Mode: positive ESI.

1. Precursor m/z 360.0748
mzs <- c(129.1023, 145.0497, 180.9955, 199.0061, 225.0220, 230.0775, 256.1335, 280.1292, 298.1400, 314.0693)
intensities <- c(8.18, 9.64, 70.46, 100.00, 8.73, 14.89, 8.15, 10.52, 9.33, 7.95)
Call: Ion formula probably C14H18NO8S+. (p = 0.58). Retention time: 39 s.
Peaks:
- 314.0693 = C13H16NO6S+
- 225.0220 = C10H9O4S+
- 199.0061 = C8H7O4S+
- 180.9955 = C8H5O3S+
- 145.0497 = C6H9O4+

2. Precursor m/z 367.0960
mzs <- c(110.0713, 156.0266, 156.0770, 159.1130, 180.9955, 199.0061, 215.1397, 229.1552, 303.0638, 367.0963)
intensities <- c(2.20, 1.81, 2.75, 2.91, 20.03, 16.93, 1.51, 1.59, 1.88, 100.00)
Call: By mass alone: 159.1130 C7H15N2O2+, 156.0770 C6H10N3O2+, 110.0713 C5H8N3+. No formula scored well. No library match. Retention time: 70 s.

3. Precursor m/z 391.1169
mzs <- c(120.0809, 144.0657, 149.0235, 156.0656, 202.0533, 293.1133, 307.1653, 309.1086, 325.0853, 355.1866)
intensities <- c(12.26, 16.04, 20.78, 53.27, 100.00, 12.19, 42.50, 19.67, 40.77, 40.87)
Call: By mass alone: 156.0656 C7H10NO3+, 144.0657 C6H10NO3+, 120.0809 C8H10N+. No formula scored well. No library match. Retention time: 82 s.

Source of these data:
Sample origin: Flavobacterium sp. GV063
MS platform: Q Exactive
Study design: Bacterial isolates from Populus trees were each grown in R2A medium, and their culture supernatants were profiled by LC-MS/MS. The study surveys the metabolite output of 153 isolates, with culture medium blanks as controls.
Material: culture supernatant
Medium: R2A
Strain: Flavobacterium sp. GV063
Extract: methanol-water (1:1)
Method: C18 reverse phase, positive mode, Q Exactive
Project: Populus trees 153 microbial isolates
Accession: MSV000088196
